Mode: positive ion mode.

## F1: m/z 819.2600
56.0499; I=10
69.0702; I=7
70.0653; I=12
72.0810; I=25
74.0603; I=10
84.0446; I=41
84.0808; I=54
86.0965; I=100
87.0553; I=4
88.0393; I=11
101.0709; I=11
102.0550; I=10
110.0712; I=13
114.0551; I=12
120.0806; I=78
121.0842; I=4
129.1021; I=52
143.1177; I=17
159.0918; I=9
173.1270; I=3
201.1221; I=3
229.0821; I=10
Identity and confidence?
Low-mass fragments fit 159.0918 C10H11N2+, 143.1177 C7H15N2O+, 129.1021 C6H13N2O+, 120.0806 C8H10N+, 114.0551 C5H8NO2+, 110.0712 C5H8N3+, 102.0550 C4H8NO2+, 101.0709 C4H9N2O+, 88.0393 C3H6NO2+, 86.0965 C5H12N+, 84.0808 C5H10N+, 84.0446 C4H6NO+, 74.0603 C3H8NO+, 72.0810 C4H10N+, 70.0653 C4H8N+, 69.0702 C5H9+, 56.0499 C3H6N+. Observed at 4.3 min.

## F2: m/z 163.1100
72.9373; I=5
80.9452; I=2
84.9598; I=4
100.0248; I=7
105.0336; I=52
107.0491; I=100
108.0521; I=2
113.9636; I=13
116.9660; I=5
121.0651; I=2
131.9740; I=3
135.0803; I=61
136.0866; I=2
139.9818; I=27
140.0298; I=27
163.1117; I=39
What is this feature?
Likely formula C11H14O ([M+H]+, ion C11H15O+). Estimated probability 0.87. Observed at 4.4 min.
Peak formulas, by exact mass: 105.0336: C7H5O+ loss of C4H10; 107.0491: C7H7O+ loss of C4H8; 135.0803: C9H11O+ loss of C2H4; 163.1117: C11H15O+ precursor

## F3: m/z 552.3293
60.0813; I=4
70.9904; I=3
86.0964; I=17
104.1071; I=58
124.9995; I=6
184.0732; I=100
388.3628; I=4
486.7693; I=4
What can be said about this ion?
Tentatively the lipid LPC 18:2;O2 (C26H50NO9P, [M+H]+). Estimated probability 0.91. Observed at 4.4 min.
Peak formulas, by exact mass: 86.0964: C5H12N+; 104.1071: C5H14NO+; 124.9995: C2H6O4P+; 184.0732: C5H15NO4P+

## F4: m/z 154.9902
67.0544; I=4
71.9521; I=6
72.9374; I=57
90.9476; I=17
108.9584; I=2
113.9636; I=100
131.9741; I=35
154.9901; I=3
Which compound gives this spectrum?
Reads as inorganic or metal-containing ion. Estimated probability 0.80. Observed at 4.5 min.

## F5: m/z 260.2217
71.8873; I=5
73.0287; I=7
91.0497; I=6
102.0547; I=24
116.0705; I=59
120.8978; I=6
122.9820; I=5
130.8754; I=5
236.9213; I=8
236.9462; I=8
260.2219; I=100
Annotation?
Likely formula C14H29NO3 ([M+H]+, ion C14H30NO3+). A better scan would help confirm this. Estimated probability 0.83. Observed at 4.5 min.
Peak formulas, by exact mass: 73.0287: C3H5O2+; 102.0547: C4H8NO2+; 116.0705: C5H10NO2+; 260.2219: C14H30NO3+ precursor

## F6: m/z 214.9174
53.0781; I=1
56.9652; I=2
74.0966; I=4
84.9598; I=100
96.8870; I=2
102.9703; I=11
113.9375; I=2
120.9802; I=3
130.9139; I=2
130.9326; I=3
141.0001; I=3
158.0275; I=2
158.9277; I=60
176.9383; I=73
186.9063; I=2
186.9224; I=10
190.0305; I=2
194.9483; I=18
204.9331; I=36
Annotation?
Reads as inorganic or metal-containing ion. Estimated probability 0.80. Observed at 4.5 min.

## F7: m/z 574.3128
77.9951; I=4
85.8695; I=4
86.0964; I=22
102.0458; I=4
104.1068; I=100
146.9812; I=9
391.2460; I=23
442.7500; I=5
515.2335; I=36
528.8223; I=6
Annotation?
Tentatively the lipid LPC 18:2;O2 (C26H50NO9P, [M+Na]+). Estimated probability 0.79. Observed at 4.5 min.
Peak formulas, by exact mass: 86.0964: C5H12N+; 104.1068: C5H14NO+; 146.9812: C2H5NaO4P+; 391.2460: C21H36NaO5+

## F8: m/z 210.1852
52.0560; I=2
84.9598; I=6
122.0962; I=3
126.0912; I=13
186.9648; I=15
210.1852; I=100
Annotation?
The ion is C13H24NO+. A better scan would help confirm this. Observed at 4.5 min.

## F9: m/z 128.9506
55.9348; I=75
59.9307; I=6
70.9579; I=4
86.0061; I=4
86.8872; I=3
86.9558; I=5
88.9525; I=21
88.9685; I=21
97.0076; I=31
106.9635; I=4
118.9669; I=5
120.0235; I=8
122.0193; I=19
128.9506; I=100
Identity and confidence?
Reads as inorganic or metal-containing ion. Estimated probability 0.80. Observed at 4.5 min.

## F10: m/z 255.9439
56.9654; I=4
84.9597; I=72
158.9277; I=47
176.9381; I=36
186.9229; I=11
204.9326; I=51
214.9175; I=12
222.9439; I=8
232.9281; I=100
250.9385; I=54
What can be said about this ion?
Reads as inorganic or metal-containing ion. Estimated probability 0.80. Observed at 4.5 min.

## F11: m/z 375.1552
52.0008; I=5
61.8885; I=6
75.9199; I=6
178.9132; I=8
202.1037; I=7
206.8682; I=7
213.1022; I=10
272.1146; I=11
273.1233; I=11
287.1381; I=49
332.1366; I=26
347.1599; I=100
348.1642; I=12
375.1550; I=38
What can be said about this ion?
Likely formula C19H22N2O6 ([M+H]+, ion C19H23N2O6+). Estimated probability 0.86. Observed at 4.6 min.
Possible structures for C19H22N2O6 [M+H]+ (probability): Cc1c(C=O)[nH]c(Cc2[nH]c(C=O)c(C)c2CCC(=O)O)c1CCC(=O)O, p=27%; COC(=O)CCc1c(C=O)[nH]c(C=C2NC(=O)C(CCC(=O)O)=C2C)c1C (in silico), p=4%; COC(=O)CCc1c(C=C2NC(=O)C(C)=C2CCC(=O)O)[nH]c(C=O)c1C (in silico), p=3%; none of these, p=66%
Peak formulas, by exact mass: 213.1022: C13H13N2O+; 272.1146: C15H16N2O3+•; 273.1233: C15H17N2O3+; 287.1381: C16H19N2O3+ loss of C3H4O3; 332.1366: C17H20N2O5+•; 347.1599: C18H23N2O5+ loss of CO; 375.1550: C19H23N2O6+ precursor

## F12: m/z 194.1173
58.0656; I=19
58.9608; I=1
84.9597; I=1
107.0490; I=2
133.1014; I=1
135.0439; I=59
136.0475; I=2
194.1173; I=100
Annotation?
[M]+ of C11H16NO2; best candidate, uncertain: (4-carboxyphenyl)methyl-trimethylazanium, C[N+](C)(C)Cc1ccc(C(=O)O)cc1. Estimated probability 0.58. Observed at 4.6 min.
Possible structures for C11H16NO2 [M]+ (probability): (4-carboxyphenyl)methyl-trimethylazanium, C[N+](C)(C)Cc1ccc(C(=O)O)cc1, p=58%; (3-carboxyphenyl)methyl-trimethylazanium, C[N+](C)(C)Cc1cccc(C(=O)O)c1, p=6%; none of these, p=36%
Peak formulas, by exact mass: 58.0656: C3H8N+; 135.0439: C8H7O2+ loss of C3H9N; 194.1173: C11H16NO2+ precursor

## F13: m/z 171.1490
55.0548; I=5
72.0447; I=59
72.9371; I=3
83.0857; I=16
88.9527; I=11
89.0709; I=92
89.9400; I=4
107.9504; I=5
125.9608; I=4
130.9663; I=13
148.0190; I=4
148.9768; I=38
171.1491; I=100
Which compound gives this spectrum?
Likely formula C9H18N2O ([M+H]+, ion C9H19N2O+). Estimated probability 0.88. Observed at 4.6 min.
Possible structures for C9H18N2O [M+H]+ (probability): 3-Cyclohexyl-1,1-dimethylurea, CN(C)C(=O)NC1CCCCC1, p=49%; none of these, p=51%
Peak formulas, by exact mass: 55.0548: C4H7+; 72.0447: C3H6NO+ loss of C6H13N; 83.0857: C6H11+ loss of C3H8N2O; 89.0709: C3H9N2O+ loss of C6H10; 171.1491: C9H19N2O+ precursor

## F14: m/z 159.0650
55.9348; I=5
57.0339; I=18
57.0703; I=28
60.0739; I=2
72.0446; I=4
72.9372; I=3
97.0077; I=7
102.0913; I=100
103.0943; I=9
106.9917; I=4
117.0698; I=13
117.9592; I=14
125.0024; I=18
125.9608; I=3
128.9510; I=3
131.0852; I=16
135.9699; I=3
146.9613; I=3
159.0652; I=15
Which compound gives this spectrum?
Best ion formula, uncertain: C7H11O4+. A better scan would help confirm this. Observed at 4.7 min.

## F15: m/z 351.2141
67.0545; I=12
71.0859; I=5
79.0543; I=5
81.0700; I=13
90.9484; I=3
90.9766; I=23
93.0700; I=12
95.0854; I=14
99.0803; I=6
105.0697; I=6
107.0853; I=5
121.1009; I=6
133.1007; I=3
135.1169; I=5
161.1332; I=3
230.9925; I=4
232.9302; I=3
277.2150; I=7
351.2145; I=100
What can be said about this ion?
Best ion formula, uncertain: C18H32NaO5+. A better scan would help confirm this. Estimated probability 0.70. Observed at 4.7 min.
Peak formulas, by exact mass: 67.0545: C5H7+; 71.0859: C5H11+; 79.0543: C6H7+; 81.0700: C6H9+; 93.0700: C7H9+; 95.0854: C7H11+; 99.0803: C6H11O+; 105.0697: C8H9+; 107.0853: C8H11+; 121.1009: C9H13+; 133.1007: C10H13+; 135.1169: C10H15+; 161.1332: C12H17+; 351.2145: C18H32NaO5+ precursor

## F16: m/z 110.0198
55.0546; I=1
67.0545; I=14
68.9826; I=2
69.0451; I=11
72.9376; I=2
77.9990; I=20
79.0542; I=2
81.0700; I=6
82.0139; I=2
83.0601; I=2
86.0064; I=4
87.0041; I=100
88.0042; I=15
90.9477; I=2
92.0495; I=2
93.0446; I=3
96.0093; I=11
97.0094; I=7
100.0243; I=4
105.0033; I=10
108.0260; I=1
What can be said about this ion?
Likely magnesium adduct ion: MgC2H4N3O+. A better scan would help confirm this. Estimated probability 0.89. Observed at 4.8 min.

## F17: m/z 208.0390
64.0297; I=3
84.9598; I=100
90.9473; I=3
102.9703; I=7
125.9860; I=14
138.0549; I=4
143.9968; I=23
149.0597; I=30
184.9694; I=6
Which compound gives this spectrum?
Reads as inorganic or metal-containing ion. Estimated probability 0.80. Observed at 4.8 min.

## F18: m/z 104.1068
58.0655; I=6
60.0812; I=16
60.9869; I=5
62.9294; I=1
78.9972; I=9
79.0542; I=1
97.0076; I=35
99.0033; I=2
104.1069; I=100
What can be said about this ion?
The ion is C5H14NO+. Observed at 4.8 min.

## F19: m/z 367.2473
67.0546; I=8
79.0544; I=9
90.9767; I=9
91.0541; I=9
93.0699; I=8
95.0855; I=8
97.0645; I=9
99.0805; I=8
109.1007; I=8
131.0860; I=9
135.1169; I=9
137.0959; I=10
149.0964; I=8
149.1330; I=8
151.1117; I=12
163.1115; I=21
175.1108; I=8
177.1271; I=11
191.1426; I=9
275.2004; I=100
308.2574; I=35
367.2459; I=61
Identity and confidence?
Likely formula C21H34O5 ([M+H]+, ion C21H35O5+). Estimated probability 0.84. Observed at 4.9 min.
Peak formulas, by exact mass: 67.0546: C5H7+; 79.0544: C6H7+; 91.0541: C7H7+; 93.0699: C7H9+; 95.0855: C7H11+; 97.0645: C6H9O+; 99.0805: C6H11O+; 109.1007: C8H13+; 131.0860: C10H11+; 135.1169: C10H15+; 137.0959: C9H13O+; 149.0964: C10H13O+; 149.1330: C11H17+; 151.1117: C10H15O+; 163.1115: C11H15O+; 175.1108: C12H15O+; 177.1271: C12H17O+; 191.1426: C13H19O+; 275.2004: C18H27O2+ loss of C3H8O3; 367.2459: C21H35O5+ precursor

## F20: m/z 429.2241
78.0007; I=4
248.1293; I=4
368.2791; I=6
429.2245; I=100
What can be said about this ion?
Best ion formula, uncertain: C23H34NaO6+. A better scan would help confirm this. Observed at 4.9 min.

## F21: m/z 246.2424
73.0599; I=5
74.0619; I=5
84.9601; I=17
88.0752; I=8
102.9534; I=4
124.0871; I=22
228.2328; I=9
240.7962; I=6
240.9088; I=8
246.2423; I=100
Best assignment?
Best ion formula, uncertain: C14H32NO2+. Observed at 4.9 min.

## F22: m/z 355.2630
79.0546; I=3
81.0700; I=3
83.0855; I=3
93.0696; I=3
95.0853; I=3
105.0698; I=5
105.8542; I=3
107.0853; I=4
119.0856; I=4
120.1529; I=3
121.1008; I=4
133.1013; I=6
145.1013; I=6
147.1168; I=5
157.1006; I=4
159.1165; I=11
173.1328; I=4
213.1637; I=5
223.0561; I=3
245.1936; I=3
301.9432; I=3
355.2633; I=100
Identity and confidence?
Best ion formula, uncertain: C24H35O2+. Estimated probability 0.79. Observed at 4.9 min.
Possible structures for C24H38O4 [M+H-2H2O]+ (probability): CC(CCC(=O)O)C1CCC2C3CC(=O)C4CC(O)CCC4(C)C3CCC12C, p=5%; 12alpha-hydroxy-3-oxo-5beta-cholan-24-oate, CC(CCC(=O)O)C1CCC2C3CCC4CC(=O)CCC4(C)C3CC(O)C12C, p=4%; COC(=O)CC(C)C1CCC2C3C(O)CC4CC(=O)CCC4(C)C3CCC12C, p=4%; none of these, p=87%
Peak formulas, by exact mass: 79.0546: C6H7+; 81.0700: C6H9+; 83.0855: C6H11+; 93.0696: C7H9+; 95.0853: C7H11+; 105.0698: C8H9+; 107.0853: C8H11+; 119.0856: C9H11+; 121.1008: C9H13+; 133.1013: C10H13+; 145.1013: C11H13+; 147.1168: C11H15+; 157.1006: C12H13+; 159.1165: C12H15+; 173.1328: C13H17+; 213.1637: C16H21+; 355.2633: C24H35O2+ precursor

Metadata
Source: Mus musculus
MS platform: Q Exactive
Preparation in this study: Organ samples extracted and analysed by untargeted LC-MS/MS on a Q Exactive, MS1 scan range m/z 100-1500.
Material: heart
Sex: female
Title: ABX 3D Mouse Plates 22-28
Tags: 3DMouse
